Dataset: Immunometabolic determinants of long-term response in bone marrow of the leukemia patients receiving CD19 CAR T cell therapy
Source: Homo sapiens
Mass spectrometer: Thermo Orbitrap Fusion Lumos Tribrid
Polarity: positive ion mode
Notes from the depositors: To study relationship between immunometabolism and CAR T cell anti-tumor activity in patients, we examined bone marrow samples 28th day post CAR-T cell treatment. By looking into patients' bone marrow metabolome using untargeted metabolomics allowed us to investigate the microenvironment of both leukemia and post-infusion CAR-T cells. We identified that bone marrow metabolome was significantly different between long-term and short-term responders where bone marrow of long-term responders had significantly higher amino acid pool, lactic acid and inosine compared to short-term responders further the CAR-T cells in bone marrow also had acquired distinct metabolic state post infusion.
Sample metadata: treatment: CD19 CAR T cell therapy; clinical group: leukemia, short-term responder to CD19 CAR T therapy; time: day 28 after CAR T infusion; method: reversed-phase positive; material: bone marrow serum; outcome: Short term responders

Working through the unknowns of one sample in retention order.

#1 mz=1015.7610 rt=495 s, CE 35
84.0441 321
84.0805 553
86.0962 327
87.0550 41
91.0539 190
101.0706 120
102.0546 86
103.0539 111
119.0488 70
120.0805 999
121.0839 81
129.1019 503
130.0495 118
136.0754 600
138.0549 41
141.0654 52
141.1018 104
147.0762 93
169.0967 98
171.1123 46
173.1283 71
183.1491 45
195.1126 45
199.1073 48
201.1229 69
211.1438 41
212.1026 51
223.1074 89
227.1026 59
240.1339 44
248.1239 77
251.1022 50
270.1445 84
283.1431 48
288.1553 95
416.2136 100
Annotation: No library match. Formula: undetermined. Low-mass fragments fit 173.1283 C8H17N2O2+, 169.0967 C8H13N2O2+, 147.0762 C5H11N2O3+, 141.1018 C7H13N2O+, 141.0654 C6H9N2O2+, 136.0754 C8H10NO+, 130.0495 C5H8NO3+, 129.1019 C6H13N2O+, 120.0805 C8H10N+, 103.0539 C8H7+, 102.0546 C4H8NO2+, 101.0706 C4H9N2O+, 91.0539 C7H7+, 86.0962 C5H12N+, 84.0805 C5H10N+, 84.0441 C4H6NO+. The spectrum may be mixed.

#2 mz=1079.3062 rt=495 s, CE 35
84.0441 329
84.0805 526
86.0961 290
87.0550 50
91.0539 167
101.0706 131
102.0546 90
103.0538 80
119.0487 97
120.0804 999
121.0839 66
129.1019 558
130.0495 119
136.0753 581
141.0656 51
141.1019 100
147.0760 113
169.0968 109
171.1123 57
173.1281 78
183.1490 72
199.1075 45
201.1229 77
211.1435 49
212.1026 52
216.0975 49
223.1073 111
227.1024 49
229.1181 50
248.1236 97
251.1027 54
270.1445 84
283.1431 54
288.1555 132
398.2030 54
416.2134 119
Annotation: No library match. Formula: undetermined. Low-mass fragments fit 173.1281 C8H17N2O2+, 171.1123 C8H15N2O2+, 169.0968 C8H13N2O2+, 147.0760 C5H11N2O3+, 141.1019 C7H13N2O+, 141.0656 C6H9N2O2+, 136.0753 C8H10NO+, 130.0495 C5H8NO3+, 129.1019 C6H13N2O+, 120.0804 C8H10N+, 103.0538 C8H7+, 102.0546 C4H8NO2+, 101.0706 C4H9N2O+, 91.0539 C7H7+, 87.0550 C3H7N2O+, 86.0961 C5H12N+, 84.0805 C5H10N+, 84.0441 C4H6NO+. The spectrum may be mixed.

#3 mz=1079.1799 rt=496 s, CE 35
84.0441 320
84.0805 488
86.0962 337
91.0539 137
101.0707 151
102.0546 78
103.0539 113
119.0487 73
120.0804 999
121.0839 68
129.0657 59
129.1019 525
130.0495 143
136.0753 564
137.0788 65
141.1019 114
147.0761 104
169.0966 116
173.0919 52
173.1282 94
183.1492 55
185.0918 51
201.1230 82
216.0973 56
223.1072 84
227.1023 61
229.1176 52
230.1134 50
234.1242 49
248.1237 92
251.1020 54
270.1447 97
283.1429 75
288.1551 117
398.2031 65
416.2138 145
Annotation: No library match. Formula: undetermined. Low-mass fragments fit 173.1282 C8H17N2O2+, 173.0919 C7H13N2O3+, 169.0966 C8H13N2O2+, 147.0761 C5H11N2O3+, 141.1019 C7H13N2O+, 136.0753 C8H10NO+, 130.0495 C5H8NO3+, 129.1019 C6H13N2O+, 129.0657 C5H9N2O2+, 120.0804 C8H10N+, 103.0539 C8H7+, 102.0546 C4H8NO2+, 101.0707 C4H9N2O+, 91.0539 C7H7+, 86.0962 C5H12N+, 84.0805 C5H10N+, 84.0441 C4H6NO+. The spectrum may be mixed.

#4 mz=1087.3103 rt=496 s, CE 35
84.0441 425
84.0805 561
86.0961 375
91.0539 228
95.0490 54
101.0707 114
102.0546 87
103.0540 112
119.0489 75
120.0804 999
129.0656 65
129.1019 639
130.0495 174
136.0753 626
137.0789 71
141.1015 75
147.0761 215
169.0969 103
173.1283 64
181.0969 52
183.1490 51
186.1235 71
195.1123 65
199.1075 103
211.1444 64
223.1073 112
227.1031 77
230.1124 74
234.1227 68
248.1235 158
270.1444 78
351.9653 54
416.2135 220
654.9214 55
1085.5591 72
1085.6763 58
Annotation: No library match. Formula: undetermined. Low-mass fragments fit 173.1283 C8H17N2O2+, 169.0969 C8H13N2O2+, 147.0761 C5H11N2O3+, 141.1015 C7H13N2O+, 136.0753 C8H10NO+, 130.0495 C5H8NO3+, 129.1019 C6H13N2O+, 129.0656 C5H9N2O2+, 120.0804 C8H10N+, 103.0540 C8H7+, 102.0546 C4H8NO2+, 101.0707 C4H9N2O+, 95.0490 C6H7O+, 91.0539 C7H7+, 86.0961 C5H12N+, 84.0805 C5H10N+, 84.0441 C4H6NO+. The spectrum may be mixed.

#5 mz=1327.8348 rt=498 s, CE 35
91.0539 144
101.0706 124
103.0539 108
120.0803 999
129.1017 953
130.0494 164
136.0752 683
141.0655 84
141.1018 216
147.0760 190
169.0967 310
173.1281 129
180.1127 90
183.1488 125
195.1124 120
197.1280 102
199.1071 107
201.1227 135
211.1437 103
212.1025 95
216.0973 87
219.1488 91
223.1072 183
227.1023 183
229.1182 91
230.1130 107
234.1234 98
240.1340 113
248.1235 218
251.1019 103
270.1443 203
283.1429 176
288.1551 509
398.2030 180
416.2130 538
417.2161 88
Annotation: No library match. Formula: undetermined. Low-mass fragments fit 173.1281 C8H17N2O2+, 169.0967 C8H13N2O2+, 147.0760 C5H11N2O3+, 141.1018 C7H13N2O+, 141.0655 C6H9N2O2+, 136.0752 C8H10NO+, 130.0494 C5H8NO3+, 129.1017 C6H13N2O+, 120.0803 C8H10N+, 103.0539 C8H7+, 101.0706 C4H9N2O+, 91.0539 C7H7+. The spectrum may be mixed.

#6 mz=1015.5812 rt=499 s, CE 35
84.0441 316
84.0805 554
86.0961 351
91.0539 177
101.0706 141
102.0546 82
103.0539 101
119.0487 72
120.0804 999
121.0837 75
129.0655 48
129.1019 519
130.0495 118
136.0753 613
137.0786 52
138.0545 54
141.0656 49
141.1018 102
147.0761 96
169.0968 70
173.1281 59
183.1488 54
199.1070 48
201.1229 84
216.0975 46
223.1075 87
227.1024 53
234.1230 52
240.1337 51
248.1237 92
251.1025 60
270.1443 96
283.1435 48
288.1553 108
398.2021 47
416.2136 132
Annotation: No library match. Formula: undetermined. Low-mass fragments fit 173.1281 C8H17N2O2+, 169.0968 C8H13N2O2+, 147.0761 C5H11N2O3+, 141.1018 C7H13N2O+, 138.0545 C7H8NO2+, 136.0753 C8H10NO+, 130.0495 C5H8NO3+, 129.1019 C6H13N2O+, 120.0804 C8H10N+, 103.0539 C8H7+, 102.0546 C4H8NO2+, 101.0706 C4H9N2O+, 91.0539 C7H7+, 86.0961 C5H12N+, 84.0805 C5H10N+, 84.0441 C4H6NO+. The spectrum may be mixed.

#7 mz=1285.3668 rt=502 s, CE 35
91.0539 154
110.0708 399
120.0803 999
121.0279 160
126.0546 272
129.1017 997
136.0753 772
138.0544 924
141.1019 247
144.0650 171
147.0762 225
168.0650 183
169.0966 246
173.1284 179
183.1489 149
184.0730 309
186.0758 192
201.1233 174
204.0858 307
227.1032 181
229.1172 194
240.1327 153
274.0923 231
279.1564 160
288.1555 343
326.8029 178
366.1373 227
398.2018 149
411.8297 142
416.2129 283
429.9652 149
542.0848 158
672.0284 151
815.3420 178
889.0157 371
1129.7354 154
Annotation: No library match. Formula: undetermined. Low-mass fragments fit 173.1284 C8H17N2O2+, 169.0966 C8H13N2O2+, 168.0650 C8H10NO3+, 147.0762 C5H11N2O3+, 144.0650 C6H10NO3+, 141.1019 C7H13N2O+, 138.0544 C7H8NO2+, 136.0753 C8H10NO+, 129.1017 C6H13N2O+, 126.0546 C6H8NO2+, 120.0803 C8H10N+, 110.0708 C5H8N3+, 91.0539 C7H7+.

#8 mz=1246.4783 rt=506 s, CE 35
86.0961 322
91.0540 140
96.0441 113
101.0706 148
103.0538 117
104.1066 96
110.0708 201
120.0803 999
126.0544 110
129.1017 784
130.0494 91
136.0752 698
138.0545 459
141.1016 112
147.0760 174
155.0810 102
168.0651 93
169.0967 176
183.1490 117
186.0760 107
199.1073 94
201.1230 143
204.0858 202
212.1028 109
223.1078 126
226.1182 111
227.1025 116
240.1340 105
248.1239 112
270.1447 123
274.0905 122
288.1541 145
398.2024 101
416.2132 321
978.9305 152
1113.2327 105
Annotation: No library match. Formula: undetermined. Low-mass fragments fit 169.0967 C8H13N2O2+, 168.0651 C8H10NO3+, 155.0810 C7H11N2O2+, 147.0760 C5H11N2O3+, 141.1016 C7H13N2O+, 138.0545 C7H8NO2+, 136.0752 C8H10NO+, 130.0494 C5H8NO3+, 129.1017 C6H13N2O+, 126.0544 C6H8NO2+, 120.0803 C8H10N+, 110.0708 C5H8N3+, 104.1066 C5H14NO+, 103.0538 C8H7+, 101.0706 C4H9N2O+, 96.0441 C5H6NO+, 91.0540 C7H7+, 86.0961 C5H12N+.

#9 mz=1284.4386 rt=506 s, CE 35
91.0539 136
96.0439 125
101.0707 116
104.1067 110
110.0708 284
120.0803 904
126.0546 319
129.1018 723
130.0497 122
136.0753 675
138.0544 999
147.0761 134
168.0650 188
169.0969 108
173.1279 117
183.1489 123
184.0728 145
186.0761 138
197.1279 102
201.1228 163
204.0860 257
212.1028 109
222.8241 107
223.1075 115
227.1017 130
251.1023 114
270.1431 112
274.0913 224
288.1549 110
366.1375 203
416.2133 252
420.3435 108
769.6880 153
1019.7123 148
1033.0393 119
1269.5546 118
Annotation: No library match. Formula: undetermined. Low-mass fragments fit 173.1279 C8H17N2O2+, 169.0969 C8H13N2O2+, 168.0650 C8H10NO3+, 147.0761 C5H11N2O3+, 138.0544 C7H8NO2+, 136.0753 C8H10NO+, 130.0497 C5H8NO3+, 129.1018 C6H13N2O+, 126.0546 C6H8NO2+, 120.0803 C8H10N+, 110.0708 C5H8N3+, 104.1067 C5H14NO+, 101.0707 C4H9N2O+, 96.0439 C5H6NO+, 91.0539 C7H7+.

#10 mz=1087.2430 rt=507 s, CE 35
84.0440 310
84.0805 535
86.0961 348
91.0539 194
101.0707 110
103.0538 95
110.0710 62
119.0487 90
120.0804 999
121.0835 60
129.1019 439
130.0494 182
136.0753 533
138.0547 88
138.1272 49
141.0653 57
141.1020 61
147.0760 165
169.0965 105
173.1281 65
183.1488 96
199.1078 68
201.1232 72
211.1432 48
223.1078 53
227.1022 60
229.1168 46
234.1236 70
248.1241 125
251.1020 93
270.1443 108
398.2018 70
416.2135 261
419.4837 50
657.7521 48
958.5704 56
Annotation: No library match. Formula: undetermined. Low-mass fragments fit 173.1281 C8H17N2O2+, 169.0965 C8H13N2O2+, 147.0760 C5H11N2O3+, 141.1020 C7H13N2O+, 141.0653 C6H9N2O2+, 138.0547 C7H8NO2+, 136.0753 C8H10NO+, 130.0494 C5H8NO3+, 129.1019 C6H13N2O+, 120.0804 C8H10N+, 110.0710 C5H8N3+, 103.0538 C8H7+, 101.0707 C4H9N2O+, 91.0539 C7H7+, 86.0961 C5H12N+, 84.0805 C5H10N+, 84.0440 C4H6NO+. The spectrum may be mixed.

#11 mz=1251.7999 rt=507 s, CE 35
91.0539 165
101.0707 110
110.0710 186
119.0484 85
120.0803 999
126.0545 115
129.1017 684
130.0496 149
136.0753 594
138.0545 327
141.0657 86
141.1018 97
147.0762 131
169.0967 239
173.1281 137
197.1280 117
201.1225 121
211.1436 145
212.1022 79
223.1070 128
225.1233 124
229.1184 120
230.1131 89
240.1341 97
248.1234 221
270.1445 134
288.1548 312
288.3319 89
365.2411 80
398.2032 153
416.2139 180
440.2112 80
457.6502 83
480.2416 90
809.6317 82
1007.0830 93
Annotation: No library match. Formula: undetermined. Low-mass fragments fit 173.1281 C8H17N2O2+, 169.0967 C8H13N2O2+, 147.0762 C5H11N2O3+, 141.1018 C7H13N2O+, 141.0657 C6H9N2O2+, 138.0545 C7H8NO2+, 136.0753 C8H10NO+, 130.0496 C5H8NO3+, 129.1017 C6H13N2O+, 126.0545 C6H8NO2+, 120.0803 C8H10N+, 119.0484 C8H7O+, 110.0710 C5H8N3+, 101.0707 C4H9N2O+, 91.0539 C7H7+.

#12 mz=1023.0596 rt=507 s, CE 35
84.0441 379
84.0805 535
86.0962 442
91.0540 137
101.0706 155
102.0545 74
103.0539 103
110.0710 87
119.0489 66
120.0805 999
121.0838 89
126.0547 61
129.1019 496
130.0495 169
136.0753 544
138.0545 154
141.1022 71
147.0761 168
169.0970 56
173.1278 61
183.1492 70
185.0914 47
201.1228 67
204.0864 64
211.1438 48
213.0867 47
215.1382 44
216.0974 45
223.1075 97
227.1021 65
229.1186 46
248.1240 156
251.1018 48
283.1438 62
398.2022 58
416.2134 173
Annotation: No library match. Formula: undetermined. Low-mass fragments fit 173.1278 C8H17N2O2+, 169.0970 C8H13N2O2+, 147.0761 C5H11N2O3+, 141.1022 C7H13N2O+, 138.0545 C7H8NO2+, 136.0753 C8H10NO+, 130.0495 C5H8NO3+, 129.1019 C6H13N2O+, 126.0547 C6H8NO2+, 120.0805 C8H10N+, 110.0710 C5H8N3+, 103.0539 C8H7+, 102.0545 C4H8NO2+, 101.0706 C4H9N2O+, 91.0540 C7H7+, 86.0962 C5H12N+, 84.0805 C5H10N+, 84.0441 C4H6NO+. The spectrum may be mixed.

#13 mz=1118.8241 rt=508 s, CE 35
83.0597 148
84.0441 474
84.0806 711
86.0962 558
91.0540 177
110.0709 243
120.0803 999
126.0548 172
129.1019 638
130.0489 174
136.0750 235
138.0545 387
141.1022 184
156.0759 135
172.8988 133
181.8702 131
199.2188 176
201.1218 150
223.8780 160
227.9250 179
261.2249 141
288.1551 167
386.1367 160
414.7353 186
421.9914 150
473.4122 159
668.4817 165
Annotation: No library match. Formula: undetermined. Low-mass fragments fit 156.0759 C6H10N3O2+, 141.1022 C7H13N2O+, 138.0545 C7H8NO2+, 136.0750 C8H10NO+, 129.1019 C6H13N2O+, 126.0548 C6H8NO2+, 120.0803 C8H10N+, 110.0709 C5H8N3+, 91.0540 C7H7+, 86.0962 C5H12N+, 84.0806 C5H10N+, 84.0441 C4H6NO+, 83.0597 C4H7N2+. The spectrum may be mixed.

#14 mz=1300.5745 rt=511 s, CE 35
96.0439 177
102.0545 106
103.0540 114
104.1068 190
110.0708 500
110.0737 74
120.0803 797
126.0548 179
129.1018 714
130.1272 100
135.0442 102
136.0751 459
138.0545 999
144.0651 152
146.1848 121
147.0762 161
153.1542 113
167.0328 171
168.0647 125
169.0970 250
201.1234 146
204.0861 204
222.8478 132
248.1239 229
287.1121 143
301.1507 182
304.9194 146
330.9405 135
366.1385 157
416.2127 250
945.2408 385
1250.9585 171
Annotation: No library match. Formula: undetermined. Low-mass fragments fit 169.0970 C8H13N2O2+, 168.0647 C8H10NO3+, 147.0762 C5H11N2O3+, 144.0651 C6H10NO3+, 138.0545 C7H8NO2+, 136.0751 C8H10NO+, 129.1018 C6H13N2O+, 126.0548 C6H8NO2+, 120.0803 C8H10N+, 110.0708 C5H8N3+, 104.1068 C5H14NO+, 103.0540 C8H7+, 102.0545 C4H8NO2+, 96.0439 C5H6NO+.

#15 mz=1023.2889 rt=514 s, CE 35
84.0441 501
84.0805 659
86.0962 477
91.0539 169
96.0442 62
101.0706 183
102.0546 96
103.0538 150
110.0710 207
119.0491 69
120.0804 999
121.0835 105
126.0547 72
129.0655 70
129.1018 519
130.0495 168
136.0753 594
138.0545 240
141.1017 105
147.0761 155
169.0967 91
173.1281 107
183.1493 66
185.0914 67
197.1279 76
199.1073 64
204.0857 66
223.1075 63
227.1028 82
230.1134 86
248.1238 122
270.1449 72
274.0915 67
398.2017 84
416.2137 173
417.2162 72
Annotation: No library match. Formula: undetermined. Low-mass fragments fit 173.1281 C8H17N2O2+, 169.0967 C8H13N2O2+, 147.0761 C5H11N2O3+, 141.1017 C7H13N2O+, 138.0545 C7H8NO2+, 136.0753 C8H10NO+, 130.0495 C5H8NO3+, 129.1018 C6H13N2O+, 129.0655 C5H9N2O2+, 126.0547 C6H8NO2+, 120.0804 C8H10N+, 110.0710 C5H8N3+, 103.0538 C8H7+, 102.0546 C4H8NO2+, 101.0706 C4H9N2O+, 96.0442 C5H6NO+, 91.0539 C7H7+, 86.0962 C5H12N+, 84.0805 C5H10N+, 84.0441 C4H6NO+.

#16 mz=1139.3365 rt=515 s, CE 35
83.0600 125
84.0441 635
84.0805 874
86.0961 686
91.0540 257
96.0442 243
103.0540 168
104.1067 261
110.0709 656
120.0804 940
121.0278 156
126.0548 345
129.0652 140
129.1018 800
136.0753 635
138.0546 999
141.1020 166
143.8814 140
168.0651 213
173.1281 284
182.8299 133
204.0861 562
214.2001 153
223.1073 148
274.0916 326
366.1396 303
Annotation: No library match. Formula: undetermined. Low-mass fragments fit 173.1281 C8H17N2O2+, 168.0651 C8H10NO3+, 141.1020 C7H13N2O+, 138.0546 C7H8NO2+, 136.0753 C8H10NO+, 129.1018 C6H13N2O+, 129.0652 C5H9N2O2+, 126.0548 C6H8NO2+, 120.0804 C8H10N+, 110.0709 C5H8N3+, 104.1067 C5H14NO+, 103.0540 C8H7+, 96.0442 C5H6NO+, 91.0540 C7H7+, 86.0961 C5H12N+, 84.0805 C5H10N+, 84.0441 C4H6NO+, 83.0600 C4H7N2+.
